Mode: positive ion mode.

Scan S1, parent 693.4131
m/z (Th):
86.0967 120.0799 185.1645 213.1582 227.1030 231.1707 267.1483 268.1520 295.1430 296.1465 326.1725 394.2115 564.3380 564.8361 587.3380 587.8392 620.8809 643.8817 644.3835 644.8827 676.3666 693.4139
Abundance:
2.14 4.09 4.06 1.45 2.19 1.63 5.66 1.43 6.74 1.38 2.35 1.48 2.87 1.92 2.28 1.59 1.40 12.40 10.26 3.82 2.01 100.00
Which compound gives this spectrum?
Fragments with one fitting formula: 86.0967 C5H12N+. Commonly read as 86.0967 (leucine or isoleucine immonium), though other structures fit. Elutes at 4.8 min.

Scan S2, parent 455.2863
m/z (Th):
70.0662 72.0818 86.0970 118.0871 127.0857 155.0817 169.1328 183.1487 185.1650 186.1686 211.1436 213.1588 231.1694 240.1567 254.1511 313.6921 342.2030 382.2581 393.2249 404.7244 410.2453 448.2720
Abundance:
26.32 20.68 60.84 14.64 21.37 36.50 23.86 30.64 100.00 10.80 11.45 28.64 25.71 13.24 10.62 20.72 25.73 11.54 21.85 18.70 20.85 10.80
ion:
- - [C5H12N+] [C5H12NO2+] [C6H11N2O+] [C7H11N2O2+] [C9H17N2O+] [C10H19N2O+] [C10H21N2O+] - [C11H19N2O2+] [C11H21N2O2+] [C11H23N2O3+] - - - [C16H28N3O5+] [C21H36NO5+] - - - -
Best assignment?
Ion formula probably C22H39N4O6+. Estimated probability 0.59. Elutes at 4.8 min.

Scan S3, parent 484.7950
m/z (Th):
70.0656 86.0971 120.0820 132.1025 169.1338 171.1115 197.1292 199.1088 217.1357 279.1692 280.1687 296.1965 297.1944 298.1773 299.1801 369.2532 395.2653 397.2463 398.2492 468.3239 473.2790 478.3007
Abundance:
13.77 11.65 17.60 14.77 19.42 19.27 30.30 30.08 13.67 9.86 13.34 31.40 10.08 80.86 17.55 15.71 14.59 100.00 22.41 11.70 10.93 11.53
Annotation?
Fragments with one fitting formula: 169.1338 C9H17N2O+, 132.1025 C6H14NO2+, 86.0971 C5H12N+, 70.0656 C4H8N+. Elutes at 4.8 min.

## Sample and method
Source given for the study: food metagenome
Mass spectrometer: maXis
Preparation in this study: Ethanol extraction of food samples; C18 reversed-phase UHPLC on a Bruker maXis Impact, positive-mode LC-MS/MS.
Material: Formula (go max)
Method: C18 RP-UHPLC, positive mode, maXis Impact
Food group: Infant_formula_NFS
Extract: ethanol
Project: GFOP - Food - Plate15 grain
Accession: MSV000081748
